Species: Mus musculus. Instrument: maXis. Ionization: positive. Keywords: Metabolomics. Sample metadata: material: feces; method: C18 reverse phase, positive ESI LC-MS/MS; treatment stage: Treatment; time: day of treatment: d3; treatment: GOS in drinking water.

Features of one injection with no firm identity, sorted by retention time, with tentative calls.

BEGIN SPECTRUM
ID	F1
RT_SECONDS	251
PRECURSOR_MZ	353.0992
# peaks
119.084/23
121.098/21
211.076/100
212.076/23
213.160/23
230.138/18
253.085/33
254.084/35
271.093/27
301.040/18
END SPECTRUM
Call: Ion formula probably C18H18NaO6+. Some main peaks are unassigned, so the spectrum may be mixed.

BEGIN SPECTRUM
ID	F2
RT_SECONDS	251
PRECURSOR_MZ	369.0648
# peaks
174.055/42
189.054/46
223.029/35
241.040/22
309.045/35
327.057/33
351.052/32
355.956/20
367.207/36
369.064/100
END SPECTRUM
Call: Precursor loses C2H4O2 to 309.045. Formula: undetermined. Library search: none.

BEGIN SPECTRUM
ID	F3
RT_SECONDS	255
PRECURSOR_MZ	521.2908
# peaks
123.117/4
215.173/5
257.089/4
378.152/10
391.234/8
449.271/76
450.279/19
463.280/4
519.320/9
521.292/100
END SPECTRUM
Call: Small ions: 123.117 C9H15+. Formula: undetermined. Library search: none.

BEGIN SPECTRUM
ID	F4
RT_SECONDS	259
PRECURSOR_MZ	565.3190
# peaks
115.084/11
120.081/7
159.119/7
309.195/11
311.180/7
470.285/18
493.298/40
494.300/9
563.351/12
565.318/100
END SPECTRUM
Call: Small ions: 120.081 C8H10N+. Commonly read as 120.081 (phenylalanine immonium), though other structures fit. Formula: undetermined. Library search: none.

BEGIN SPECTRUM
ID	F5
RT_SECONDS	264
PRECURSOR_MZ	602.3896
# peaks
120.082/14 (C8H10N+)
177.056/12
182.081/15 (C9H12NO3+)
200.091/30 (C9H14NO4+)
227.176/13 (C12H23N2O2+)
228.085/13 (C8H12N4O4+•)
263.138/36 (C14H19N2O3+)
313.175/100 (C15H25N2O5+)
314.181/21
341.167/27
END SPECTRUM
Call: C32H52N5O6+; most likely C32H51N5O6 as [M+H]+. No structure assigned. Likely class: Polypeptides. Estimated probability 0.86.

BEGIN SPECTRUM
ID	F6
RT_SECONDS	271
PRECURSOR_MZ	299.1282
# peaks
105.069/27 (C8H9+)
107.049/100 (C7H7O+)
131.085/10 (C10H11+)
133.065/68 (C9H9O+)
134.069/19
145.064/34
159.082/14
235.114/7
248.083/11 (C17H12O2+•)
263.109/10
END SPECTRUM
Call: [M+H]+ of C18H18O4, probably Enterolactone, O=C1OCC(Cc2cccc(O)c2)C1Cc1cccc(O)c1. Likely class: Furanoid lignans. Estimated probability 0.84.
Ranked candidates for C18H18O4 [M+H]+: 84% Enterolactone, O=C1OCC(Cc2cccc(O)c2)C1Cc1cccc(O)c1 | 16% not listed

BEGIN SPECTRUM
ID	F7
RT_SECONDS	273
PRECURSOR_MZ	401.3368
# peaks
109.101/29 (C8H13+)
242.173/22
249.220/19
348.289/44 (C22H38NO2+ (2 H2O + NH3 lost))
365.318/26 (C22H41N2O2+ (2 H2O lost))
366.301/100 (C22H40NO3+ (H2O + NH3 lost))
367.302/23
383.325/86 (C22H43N2O3+ (H2O lost))
384.317/25
401.336/79 (precursor)
END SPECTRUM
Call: C22H45N2O4+; most likely C22H44N2O4 as [M+H]+. No structure assigned. Estimated probability 0.87.

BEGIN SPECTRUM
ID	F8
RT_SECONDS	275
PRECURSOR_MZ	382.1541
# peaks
134.045/9
177.055/7 (C10H9O3+)
182.051/100 (C6H8N5S+)
183.052/8
189.054/9
194.049/36
199.111/8
228.042/8
249.113/8
250.111/46
END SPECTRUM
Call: [M+H]+ of C16H23N5O4S; best candidate, uncertain: CSc1nc(NCC=C(C)C)c2ncn(C3OC(CO)C(O)C3O)c2n1. Likely class: Purine nucleosides. Estimated probability 0.54.
Ranked candidates for C16H23N5O4S [M+H]+: 54% CSc1nc(NCC=C(C)C)c2ncn(C3OC(CO)C(O)C3O)c2n1 | 4% C=C(C)CCNc1nc(SC)nc2c1ncn2C1OC(CO)C(O)C1O | 42% not listed

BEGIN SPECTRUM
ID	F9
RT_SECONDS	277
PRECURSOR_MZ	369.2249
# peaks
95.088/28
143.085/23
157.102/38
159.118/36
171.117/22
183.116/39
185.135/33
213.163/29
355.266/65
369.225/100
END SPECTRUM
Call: Small ions: 171.117 C13H15+, 159.118 C12H15+, 157.102 C12H13+, 143.085 C11H11+. Formula: undetermined. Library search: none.

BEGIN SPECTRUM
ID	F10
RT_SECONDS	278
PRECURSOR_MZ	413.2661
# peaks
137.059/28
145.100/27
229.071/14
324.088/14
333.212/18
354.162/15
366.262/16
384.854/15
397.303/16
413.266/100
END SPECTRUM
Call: Ion formula probably C24H38NaO4+. Some main peaks are unassigned, so the spectrum may be mixed.

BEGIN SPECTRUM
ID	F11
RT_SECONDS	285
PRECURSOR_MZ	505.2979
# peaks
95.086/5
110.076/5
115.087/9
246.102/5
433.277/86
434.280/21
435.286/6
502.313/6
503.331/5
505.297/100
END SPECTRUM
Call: Small ions: 115.087 C5H11N2O+, 95.086 C7H11+. Formula: undetermined. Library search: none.

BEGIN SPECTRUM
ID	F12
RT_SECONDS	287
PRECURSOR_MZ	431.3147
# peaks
109.102/48
135.116/41 (C10H15+)
145.101/48 (C11H13+)
147.117/41 (C11H15+)
159.117/78 (C12H15+)
161.133/52 (C12H17+)
199.146/41
337.248/41
355.261/100 (C24H35O2+ (C3H8O2 lost))
413.303/81 (C27H41O3+ (H2O lost))
END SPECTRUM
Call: Ion formula C27H43O4+; adduct and structure open. This scan alone may not settle the call. Estimated probability 0.98.

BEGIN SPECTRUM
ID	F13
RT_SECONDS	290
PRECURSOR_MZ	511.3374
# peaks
150.091/59 (C9H12NO+)
151.074/12
186.113/12 (C9H16NO3+)
344.258/25 (C22H34NO2+)
413.266/17 (C21H37N2O6+ (C6H10O lost))
439.295/78 (C27H39N2O3+ (H8O4 lost))
440.298/30
457.306/100 (C27H41N2O4+ (3 H2O lost))
458.307/33
511.337/25 (precursor)
END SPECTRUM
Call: C27H47N2O7+; most likely C27H46N2O7 as [M+H]+. No structure assigned. Estimated probability 0.74.

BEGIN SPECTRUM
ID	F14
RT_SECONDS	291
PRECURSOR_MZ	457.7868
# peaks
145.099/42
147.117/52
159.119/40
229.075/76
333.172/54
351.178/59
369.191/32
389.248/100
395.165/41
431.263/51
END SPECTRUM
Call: Small ions: 147.117 C11H15+. Formula: undetermined. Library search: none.

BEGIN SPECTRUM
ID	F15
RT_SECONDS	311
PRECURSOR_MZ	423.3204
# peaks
114.092/62 (C6H12NO+)
115.087/55 (C5H11N2O+)
131.086/47 (C10H11+)
131.119/43 (C6H15N2O+)
159.117/38 (C12H15+)
229.195/50 (C17H25+)
257.190/100
328.262/28
387.300/30 (C24H39N2O2+ (2 H2O lost))
405.312/46 (C24H41N2O3+ (H2O lost))
END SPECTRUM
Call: Ion formula probably C24H43N2O4+. Estimated probability 0.53.
Ranked candidates for C24H42N2O4 [M+H]+: 21% CC(CCC(=O)NN)C1CCC2C3C(O)CC4CC(O)CCC4(C)C3CC(O)C12C | 79% not listed
